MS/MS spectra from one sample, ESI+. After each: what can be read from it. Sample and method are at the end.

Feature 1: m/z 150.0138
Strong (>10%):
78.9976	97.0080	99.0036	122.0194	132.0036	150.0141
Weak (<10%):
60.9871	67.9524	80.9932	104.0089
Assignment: Mass differences fit H2O to 132.0036, CO to 122.0194. No formula scored well. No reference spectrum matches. RT 23.2 min.

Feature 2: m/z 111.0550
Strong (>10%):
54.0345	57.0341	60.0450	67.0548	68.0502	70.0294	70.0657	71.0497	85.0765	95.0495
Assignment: The ion is C5H7N2O+. RT 24.9 min.

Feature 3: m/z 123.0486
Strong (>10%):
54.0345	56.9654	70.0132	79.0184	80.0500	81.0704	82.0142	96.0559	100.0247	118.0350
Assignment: No formula scored well. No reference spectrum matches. RT 23.2 min.

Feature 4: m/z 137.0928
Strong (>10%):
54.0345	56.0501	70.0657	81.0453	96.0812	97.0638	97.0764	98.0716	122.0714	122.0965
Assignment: Fragments with one fitting formula: 70.0657 C4H8N+. Often a marker: 70.0657 (proline immonium); isomers are possible. No formula scored well. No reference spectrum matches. RT 22.0 min.

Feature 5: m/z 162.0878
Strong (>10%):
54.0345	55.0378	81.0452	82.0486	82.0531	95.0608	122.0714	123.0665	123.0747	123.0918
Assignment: Fragments with one fitting formula: 95.0608 C5H7N2+, 54.0345 C3H4N+. No formula scored well. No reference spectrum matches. RT 21.9 min.

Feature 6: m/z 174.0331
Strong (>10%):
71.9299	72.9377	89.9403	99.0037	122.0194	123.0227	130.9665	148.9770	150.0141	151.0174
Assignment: Reads as iron adduct ion (FeC6H14O2+). Confidence 0.97. RT 22.5 min.

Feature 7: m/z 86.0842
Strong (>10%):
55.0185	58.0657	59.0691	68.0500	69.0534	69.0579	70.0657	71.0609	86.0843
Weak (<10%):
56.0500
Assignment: Mass differences fit NH3 to 69.0579. Fragments with one fitting formula: 71.0609 C3H7N2+, 70.0657 C4H8N+, 58.0657 C3H8N+, 56.0500 C3H6N+. No formula scored well. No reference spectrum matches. RT 21.3 min.

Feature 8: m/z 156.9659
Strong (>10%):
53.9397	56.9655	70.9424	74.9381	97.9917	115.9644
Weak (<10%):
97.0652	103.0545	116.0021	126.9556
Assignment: Reads as inorganic or metal-containing ion. Confidence 0.80. RT 23.7 min.

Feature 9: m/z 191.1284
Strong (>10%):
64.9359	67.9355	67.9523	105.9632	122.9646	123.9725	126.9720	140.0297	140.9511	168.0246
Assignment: The ion is C10H15N4+. This scan alone may not settle the call. Much of the strong signal is not assigned to this ion. RT 22.1 min.

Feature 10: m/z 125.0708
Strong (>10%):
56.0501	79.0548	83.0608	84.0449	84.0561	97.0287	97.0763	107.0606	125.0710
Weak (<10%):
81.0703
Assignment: Likely formula C6H8N2O ([M+H]+, ion C6H9N2O+). Confidence 0.75. RT 24.8 min.
Peak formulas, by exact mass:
  56.0501 = C3H6N+ (loss of C3H3NO)
  83.0608 = C4H7N2+ (loss of C2H2O)
  84.0449 = C4H6NO+ (loss of C2H3N)
  97.0763 = C5H9N2+ (loss of CO)
  107.0606 = C6H7N2+ (loss of H2O)
  125.0710 = precursor

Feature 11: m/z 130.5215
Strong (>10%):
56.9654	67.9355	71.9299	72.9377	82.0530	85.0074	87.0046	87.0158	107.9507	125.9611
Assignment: No formula scored well. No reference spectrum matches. RT 22.7 min.

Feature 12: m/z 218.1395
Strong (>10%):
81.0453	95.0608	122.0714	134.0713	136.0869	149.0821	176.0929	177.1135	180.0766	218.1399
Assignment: The ion is C11H16N5+. This ion alone may not settle the call. Confidence 0.98. RT 20.8 min.
Peak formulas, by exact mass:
  81.0453 = C4H5N2+
  95.0608 = C5H7N2+
  122.0714 = C6H8N3+ (loss of C5H8N2)
  134.0713 = C7H8N3+ (loss of C4H8N2)
  136.0869 = C7H10N3+ (loss of C4H6N2)
  149.0821 = C7H9N4+ (loss of C4H7N)
  176.0929 = C8H10N5+ (loss of C3H6)
  218.1399 = precursor

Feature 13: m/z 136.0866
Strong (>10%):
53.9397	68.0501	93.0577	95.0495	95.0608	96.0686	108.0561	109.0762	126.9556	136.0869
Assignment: The ion is C7H10N3+. Confidence 1.00. RT 22.4 min.
Peak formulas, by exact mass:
  68.0501 = C4H6N+ (loss of C3H4N2)
  93.0577 = C6H7N+•
  95.0608 = C5H7N2+ (loss of C2H3N)
  108.0561 = C5H6N3+ (loss of C2H4)
  109.0762 = C6H9N2+ (loss of HCN)
  136.0869 = precursor

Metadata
Species: Arabidopsis thaliana
Mass spectrometer: Q Exactive
Preparation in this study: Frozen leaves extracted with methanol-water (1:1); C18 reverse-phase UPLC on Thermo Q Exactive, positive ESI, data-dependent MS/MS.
Sample metadata: material: leaves; setting: far-red enriched light; method: C18 reverse phase, positive ESI, Q Exactive; extract: methanol-water (1:1); genotype: sulfotransferase 2a mutant; treatment: wounding; time: 3 h after wounding
Project: Athaliana WT mutant 0-6h positive mode
